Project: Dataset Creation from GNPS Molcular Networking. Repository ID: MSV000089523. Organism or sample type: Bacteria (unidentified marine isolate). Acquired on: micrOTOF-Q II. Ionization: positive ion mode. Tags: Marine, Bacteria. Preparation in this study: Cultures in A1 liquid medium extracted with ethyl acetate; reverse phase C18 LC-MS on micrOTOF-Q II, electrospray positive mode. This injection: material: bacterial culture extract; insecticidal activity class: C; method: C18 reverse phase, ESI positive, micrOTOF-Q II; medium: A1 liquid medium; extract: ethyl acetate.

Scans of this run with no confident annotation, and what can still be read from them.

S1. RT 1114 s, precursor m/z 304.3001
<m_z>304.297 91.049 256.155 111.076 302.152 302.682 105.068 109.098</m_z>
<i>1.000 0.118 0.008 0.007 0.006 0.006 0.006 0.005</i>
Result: Ion formula probably C21H38N+.

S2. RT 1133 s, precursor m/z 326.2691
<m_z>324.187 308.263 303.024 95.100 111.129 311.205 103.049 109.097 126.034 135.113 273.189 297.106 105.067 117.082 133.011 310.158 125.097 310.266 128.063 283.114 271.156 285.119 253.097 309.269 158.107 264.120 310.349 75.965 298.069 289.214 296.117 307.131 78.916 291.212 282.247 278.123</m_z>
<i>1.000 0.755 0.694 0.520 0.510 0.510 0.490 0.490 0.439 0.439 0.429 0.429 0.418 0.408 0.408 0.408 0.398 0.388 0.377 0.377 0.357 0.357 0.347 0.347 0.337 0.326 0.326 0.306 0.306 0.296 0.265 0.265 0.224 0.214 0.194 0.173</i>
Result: Ion formula probably C19H36NO3+. This scan alone may not settle the call. Some main peaks are unassigned, so the spectrum may be mixed.

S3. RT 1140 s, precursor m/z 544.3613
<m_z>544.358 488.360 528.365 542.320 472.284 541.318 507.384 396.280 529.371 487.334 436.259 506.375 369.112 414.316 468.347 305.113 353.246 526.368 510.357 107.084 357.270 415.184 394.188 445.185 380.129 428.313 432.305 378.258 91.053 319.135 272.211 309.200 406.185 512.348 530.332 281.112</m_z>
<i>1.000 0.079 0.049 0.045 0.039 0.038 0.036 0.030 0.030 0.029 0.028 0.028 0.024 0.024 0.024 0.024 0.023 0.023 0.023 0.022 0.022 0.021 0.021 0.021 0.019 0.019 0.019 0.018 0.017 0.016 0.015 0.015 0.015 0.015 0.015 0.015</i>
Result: Composition C30H51NNaO6+; not identified further. Another ion of the same compound would help confirm this.

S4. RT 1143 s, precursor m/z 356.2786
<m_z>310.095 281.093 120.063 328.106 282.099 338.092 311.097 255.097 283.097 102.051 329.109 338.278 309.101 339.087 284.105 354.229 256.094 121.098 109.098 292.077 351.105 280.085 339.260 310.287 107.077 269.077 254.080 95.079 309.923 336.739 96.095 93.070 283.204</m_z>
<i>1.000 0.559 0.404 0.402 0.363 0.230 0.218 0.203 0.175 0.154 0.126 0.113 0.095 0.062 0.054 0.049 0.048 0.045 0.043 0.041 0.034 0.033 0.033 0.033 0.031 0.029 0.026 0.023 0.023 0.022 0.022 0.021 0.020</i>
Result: Ion formula probably C20H38NO4+. This scan alone may not settle the call. Some main peaks are unassigned, so the spectrum may be mixed.

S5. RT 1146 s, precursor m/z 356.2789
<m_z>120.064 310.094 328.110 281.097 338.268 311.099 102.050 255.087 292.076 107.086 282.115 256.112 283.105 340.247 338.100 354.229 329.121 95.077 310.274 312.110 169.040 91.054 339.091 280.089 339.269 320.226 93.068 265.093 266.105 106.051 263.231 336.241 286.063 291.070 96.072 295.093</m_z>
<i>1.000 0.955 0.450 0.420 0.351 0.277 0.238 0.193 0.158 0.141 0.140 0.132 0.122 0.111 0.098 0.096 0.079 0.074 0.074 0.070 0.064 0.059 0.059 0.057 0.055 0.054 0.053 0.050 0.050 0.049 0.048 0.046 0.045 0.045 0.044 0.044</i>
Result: Ion formula probably C20H38NO4+.

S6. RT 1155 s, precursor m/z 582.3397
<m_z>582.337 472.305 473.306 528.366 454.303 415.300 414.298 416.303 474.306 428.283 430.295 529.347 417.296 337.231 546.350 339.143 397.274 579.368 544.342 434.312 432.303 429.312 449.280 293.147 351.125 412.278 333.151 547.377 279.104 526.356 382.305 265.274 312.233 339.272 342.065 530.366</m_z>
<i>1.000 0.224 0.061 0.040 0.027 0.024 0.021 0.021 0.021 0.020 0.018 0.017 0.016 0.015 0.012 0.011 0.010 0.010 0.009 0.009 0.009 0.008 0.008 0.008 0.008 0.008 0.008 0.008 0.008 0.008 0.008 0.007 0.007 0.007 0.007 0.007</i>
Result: Tentative formulas, best first: C25H54NNaO10P+ (90% of fragment height); C32H49NNaO7+ (86% of fragment height).

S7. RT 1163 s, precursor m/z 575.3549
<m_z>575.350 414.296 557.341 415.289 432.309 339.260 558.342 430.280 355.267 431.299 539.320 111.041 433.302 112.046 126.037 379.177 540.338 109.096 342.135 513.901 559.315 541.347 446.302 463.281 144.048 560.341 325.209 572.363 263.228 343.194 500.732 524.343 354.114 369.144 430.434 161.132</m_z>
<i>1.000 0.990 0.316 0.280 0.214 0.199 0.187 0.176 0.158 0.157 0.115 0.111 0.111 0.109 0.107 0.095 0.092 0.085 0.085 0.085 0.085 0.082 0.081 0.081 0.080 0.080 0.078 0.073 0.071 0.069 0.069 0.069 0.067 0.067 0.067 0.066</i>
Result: Losses from the precursor: H2O to 557.341.

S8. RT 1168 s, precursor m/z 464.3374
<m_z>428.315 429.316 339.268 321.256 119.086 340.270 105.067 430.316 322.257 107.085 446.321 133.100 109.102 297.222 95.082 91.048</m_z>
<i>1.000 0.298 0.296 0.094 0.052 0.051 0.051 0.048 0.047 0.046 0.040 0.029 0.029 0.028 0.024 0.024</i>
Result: [M+H]+ of C27H45NO5; probably CC(CCC(=O)NCCC(=O)O)C1CCC2C3CCC4CC(O)CCC4(C)C3CC(O)C12C or a near isomer. Likely class: Steroids and steroid derivatives. Confidence 0.74.
Peaks: 107.085 C8H11+; 119.086 C9H11+; 321.256 C24H33+; 322.257 C16H36NO5+; 339.268 C24H35O+; 428.315 C27H42NO3+ (loss of 2 H2O)

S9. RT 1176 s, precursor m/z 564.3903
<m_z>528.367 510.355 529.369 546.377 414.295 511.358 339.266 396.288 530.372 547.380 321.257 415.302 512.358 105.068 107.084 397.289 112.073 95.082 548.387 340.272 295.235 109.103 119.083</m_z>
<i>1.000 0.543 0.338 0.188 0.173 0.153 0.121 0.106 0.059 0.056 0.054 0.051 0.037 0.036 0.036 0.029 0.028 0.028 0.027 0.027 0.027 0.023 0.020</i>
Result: Ion C32H54NO7+, likely [M+H]+ of C32H53NO7; structure open. Likely class: Steroids and steroid derivatives. Confidence 0.86.
Peaks: 339.266 C24H35O+; 510.355 C32H48NO4+ (loss of 3 H2O); 528.367 C32H50NO5+ (loss of 2 H2O); 546.377 C32H52NO6+ (loss of H2O)

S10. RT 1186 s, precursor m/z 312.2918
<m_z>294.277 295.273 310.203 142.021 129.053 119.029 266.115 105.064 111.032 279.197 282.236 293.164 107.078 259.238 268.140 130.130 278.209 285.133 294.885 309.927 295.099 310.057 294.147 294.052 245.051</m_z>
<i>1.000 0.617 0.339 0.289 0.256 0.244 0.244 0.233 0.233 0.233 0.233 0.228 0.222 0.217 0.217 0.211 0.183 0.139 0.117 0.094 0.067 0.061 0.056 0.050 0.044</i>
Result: Ion formula probably C19H38NO2+. Some main peaks are unassigned, so the spectrum may be mixed.

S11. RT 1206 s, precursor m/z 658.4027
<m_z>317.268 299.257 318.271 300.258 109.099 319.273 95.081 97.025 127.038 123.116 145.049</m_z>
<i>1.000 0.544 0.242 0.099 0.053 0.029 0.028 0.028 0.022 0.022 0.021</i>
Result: Ion formula probably C30H60NO14+.
Peaks: 109.099 C8H13+; 299.257 C18H35O3+; 317.268 C18H37O4+

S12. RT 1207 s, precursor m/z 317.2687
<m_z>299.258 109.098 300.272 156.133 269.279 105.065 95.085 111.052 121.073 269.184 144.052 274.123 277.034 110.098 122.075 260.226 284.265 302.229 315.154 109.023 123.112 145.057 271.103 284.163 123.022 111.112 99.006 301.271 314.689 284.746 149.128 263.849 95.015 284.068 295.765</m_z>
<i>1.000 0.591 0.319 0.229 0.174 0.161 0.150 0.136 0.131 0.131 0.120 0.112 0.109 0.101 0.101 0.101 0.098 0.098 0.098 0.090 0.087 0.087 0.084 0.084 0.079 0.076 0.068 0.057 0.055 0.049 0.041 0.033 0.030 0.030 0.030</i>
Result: Ion formula probably C18H37O4+. May be an in-source fragment. Some main peaks are unassigned, so the spectrum may be mixed.

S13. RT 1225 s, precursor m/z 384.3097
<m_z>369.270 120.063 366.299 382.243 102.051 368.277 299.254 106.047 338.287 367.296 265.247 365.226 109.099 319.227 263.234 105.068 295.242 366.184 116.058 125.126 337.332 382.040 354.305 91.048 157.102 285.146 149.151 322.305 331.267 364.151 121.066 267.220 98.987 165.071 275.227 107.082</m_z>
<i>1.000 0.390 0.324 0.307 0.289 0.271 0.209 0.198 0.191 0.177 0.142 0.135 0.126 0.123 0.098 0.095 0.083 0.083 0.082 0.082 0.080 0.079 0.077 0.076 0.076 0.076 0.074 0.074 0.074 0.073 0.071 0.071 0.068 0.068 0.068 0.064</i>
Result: Composition C22H42NO4+; not identified further. Another ion of the same compound would help confirm this. Some main peaks are unassigned, so the spectrum may be mixed.

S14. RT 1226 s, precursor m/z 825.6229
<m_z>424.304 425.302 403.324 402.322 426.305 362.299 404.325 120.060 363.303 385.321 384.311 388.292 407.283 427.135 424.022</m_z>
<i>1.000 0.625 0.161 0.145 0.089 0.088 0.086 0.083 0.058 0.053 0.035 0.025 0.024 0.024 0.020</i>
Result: Ion C44H86N2NaO10+, likely [2M+Na]+ of C22H43NO5; structure open. Likely class: Carboxylic acids and derivatives. Another ion of the same compound would help confirm this. Confidence 0.83.
Peaks: 362.299 C21H41NNaO2+; 402.322 C22H44NO5+; 403.324 C23H44N2NaO2+

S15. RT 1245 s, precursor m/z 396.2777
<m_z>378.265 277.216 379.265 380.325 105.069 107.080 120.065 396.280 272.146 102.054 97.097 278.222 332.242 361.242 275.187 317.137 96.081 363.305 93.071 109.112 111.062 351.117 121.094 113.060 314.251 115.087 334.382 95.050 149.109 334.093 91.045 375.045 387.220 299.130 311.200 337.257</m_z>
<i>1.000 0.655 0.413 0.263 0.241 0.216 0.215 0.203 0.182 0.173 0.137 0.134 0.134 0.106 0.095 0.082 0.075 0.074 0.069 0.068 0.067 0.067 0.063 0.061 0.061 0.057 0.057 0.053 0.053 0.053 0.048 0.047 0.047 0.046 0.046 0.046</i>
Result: Ion formula probably C22H38NO5+. Confidence 0.62.
Peaks: 93.071 C7H9+; 95.050 C6H7O+; 96.081 C6H10N+; 102.054 C4H8NO2+; 105.069 C8H9+; 113.060 C6H9O2+; 120.065 C4H10NO3+; 272.146 C13H22NO5+; 277.216 C18H29O2+; 311.200 C21H27O2+ (loss of CH11NO3); 332.242 C17H34NO5+ (loss of C5H4); 378.265 C22H36NO4+ (loss of H2O)
